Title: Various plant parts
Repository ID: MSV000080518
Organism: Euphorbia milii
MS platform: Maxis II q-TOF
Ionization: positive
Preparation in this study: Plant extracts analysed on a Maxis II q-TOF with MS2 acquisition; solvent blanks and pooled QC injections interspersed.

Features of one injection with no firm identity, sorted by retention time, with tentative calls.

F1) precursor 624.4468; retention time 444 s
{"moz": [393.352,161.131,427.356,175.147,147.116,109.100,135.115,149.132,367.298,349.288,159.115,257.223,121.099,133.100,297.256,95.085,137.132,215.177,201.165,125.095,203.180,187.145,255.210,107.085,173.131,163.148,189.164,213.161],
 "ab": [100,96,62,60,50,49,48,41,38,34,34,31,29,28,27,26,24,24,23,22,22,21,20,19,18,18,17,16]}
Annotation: Likely formula C35H58O8 ([M+NH4]+, ion C35H62NO8+). Likely class: Steroids and steroid derivatives. Estimated probability 0.98.
Peak assignments: m/z 427.356 C29H47O2+ (C6H15NO6 lost) | m/z 297.256 C22H33+ | m/z 257.223 C19H29+ | m/z 255.210 C19H27+ | m/z 215.177 C16H23+ | m/z 213.161 C16H21+ | m/z 203.180 C15H23+ | m/z 201.165 C15H21+ | m/z 189.164 C14H21+ | m/z 175.147 C13H19+ | m/z 173.131 C13H17+ | m/z 163.148 C12H19+ | m/z 159.115 C12H15+ | m/z 147.116 C11H15+ | m/z 137.132 C10H17+ | m/z 135.115 C10H15+ | m/z 125.095 C8H13O+ | m/z 109.100 C8H13+ | m/z 107.085 C8H11+ | m/z 95.085 C7H11+

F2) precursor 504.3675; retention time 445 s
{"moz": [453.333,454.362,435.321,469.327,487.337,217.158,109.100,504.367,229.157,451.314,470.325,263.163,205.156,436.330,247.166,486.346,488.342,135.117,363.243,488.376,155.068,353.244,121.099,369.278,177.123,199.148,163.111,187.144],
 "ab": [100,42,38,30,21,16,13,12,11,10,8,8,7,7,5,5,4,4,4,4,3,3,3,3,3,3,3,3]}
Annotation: Composition C30H50NO5+; not identified further. This scan alone may not settle the call.

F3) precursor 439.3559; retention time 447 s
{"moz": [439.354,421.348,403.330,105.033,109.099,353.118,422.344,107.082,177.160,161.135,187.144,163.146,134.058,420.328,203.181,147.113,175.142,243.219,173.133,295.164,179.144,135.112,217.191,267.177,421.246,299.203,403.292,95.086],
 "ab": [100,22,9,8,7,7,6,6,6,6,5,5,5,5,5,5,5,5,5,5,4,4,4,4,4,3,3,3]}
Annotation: Composition C30H47O2+; not identified further.

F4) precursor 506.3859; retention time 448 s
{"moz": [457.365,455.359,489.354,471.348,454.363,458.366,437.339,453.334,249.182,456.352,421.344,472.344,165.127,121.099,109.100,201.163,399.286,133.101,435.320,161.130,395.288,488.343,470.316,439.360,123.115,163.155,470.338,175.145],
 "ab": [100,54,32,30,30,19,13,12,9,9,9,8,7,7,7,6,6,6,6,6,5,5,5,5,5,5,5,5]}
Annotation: Tentative composition C30H52NO5+.

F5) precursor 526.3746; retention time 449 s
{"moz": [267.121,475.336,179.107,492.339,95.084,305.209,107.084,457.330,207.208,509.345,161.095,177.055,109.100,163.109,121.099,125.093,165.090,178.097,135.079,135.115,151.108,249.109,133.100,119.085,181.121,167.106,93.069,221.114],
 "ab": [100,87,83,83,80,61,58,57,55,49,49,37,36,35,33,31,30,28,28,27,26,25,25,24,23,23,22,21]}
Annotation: Neutral losses: NH3 to 509.345. Ranked ion formulas (unconfirmed): C27H53NNaO7+, score 0.11.

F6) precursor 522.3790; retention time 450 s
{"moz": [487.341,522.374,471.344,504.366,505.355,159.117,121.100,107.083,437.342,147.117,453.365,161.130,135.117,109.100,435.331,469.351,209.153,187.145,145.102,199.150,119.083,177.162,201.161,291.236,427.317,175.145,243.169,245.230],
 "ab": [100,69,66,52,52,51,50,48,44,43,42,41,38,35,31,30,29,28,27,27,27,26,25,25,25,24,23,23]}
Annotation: Tentative composition C30H52NO6+. Estimated probability 0.85.
Peak assignments: m/z 522.374 C30H52NO6+ (precursor) | m/z 505.355 C30H49O6+ (NH3 lost) | m/z 504.366 C30H50NO5+ (H2O lost) | m/z 487.341 C30H47O5+ (H2O + NH3 lost) | m/z 469.351 C27H49O6+ (C3H3N lost) | m/z 427.317 C28H43O3+ (C2H9NO3 lost) | m/z 209.153 C13H21O2+ | m/z 201.161 C15H21+ | m/z 199.150 C15H19+ | m/z 177.162 C13H21+ | m/z 159.117 C12H15+ | m/z 147.117 C11H15+ | m/z 145.102 C11H13+ | m/z 135.117 C10H15+ | m/z 109.100 C8H13+ | m/z 107.083 C8H11+

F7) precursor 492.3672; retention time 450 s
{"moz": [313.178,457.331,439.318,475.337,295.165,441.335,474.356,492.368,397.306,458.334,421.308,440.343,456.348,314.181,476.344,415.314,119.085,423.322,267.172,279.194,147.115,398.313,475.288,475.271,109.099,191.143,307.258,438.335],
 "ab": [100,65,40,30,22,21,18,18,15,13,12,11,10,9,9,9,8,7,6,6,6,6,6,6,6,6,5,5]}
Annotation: Likely formula C29H46O5 ([M+NH4]+, ion C29H50NO5+). Estimated probability 0.76.
Peak assignments: m/z 492.368 C29H50NO5+ (precursor) | m/z 475.337 C29H47O5+ (NH3 lost) | m/z 474.356 C29H48NO4+ (H2O lost) | m/z 457.331 C29H45O4+ (H2O + NH3 lost) | m/z 456.348 C29H46NO3+ (2 H2O lost) | m/z 439.318 C29H43O3+ (2 H2O + NH3 lost) | m/z 438.335 C29H44NO2+ (3 H2O lost) | m/z 421.308 C29H41O2+ (H9NO3 lost) | m/z 397.306 C27H41O2+ (C2H9NO3 lost) | m/z 279.194 C17H27O3+ | m/z 267.172 C19H23O+ | m/z 191.143 C13H19O+ | m/z 147.115 C11H15+ | m/z 119.085 C9H11+

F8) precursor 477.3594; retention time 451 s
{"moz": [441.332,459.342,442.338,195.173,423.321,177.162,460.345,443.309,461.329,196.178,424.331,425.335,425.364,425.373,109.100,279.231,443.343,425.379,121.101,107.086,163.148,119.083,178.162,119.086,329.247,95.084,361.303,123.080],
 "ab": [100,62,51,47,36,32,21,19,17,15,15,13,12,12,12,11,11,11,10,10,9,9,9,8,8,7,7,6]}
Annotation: Tentative composition C29H49O5+. Estimated probability 0.57.
Peak assignments: m/z 461.329 C28H45O5+ (CH4 lost) | m/z 459.342 C29H47O4+ (H2O lost) | m/z 441.332 C29H45O3+ (2 H2O lost) | m/z 423.321 C29H43O2+ (3 H2O lost) | m/z 329.247 C22H33O2+ (C7H16O3 lost) | m/z 279.231 C18H31O2+ (C11H18O3 lost) | m/z 195.173 C13H23O+ | m/z 177.162 C13H21+ | m/z 163.148 C12H19+ | m/z 123.080 C8H11O+ | m/z 119.086 C9H11+ | m/z 109.100 C8H13+ | m/z 107.086 C8H11+ | m/z 95.084 C7H11+
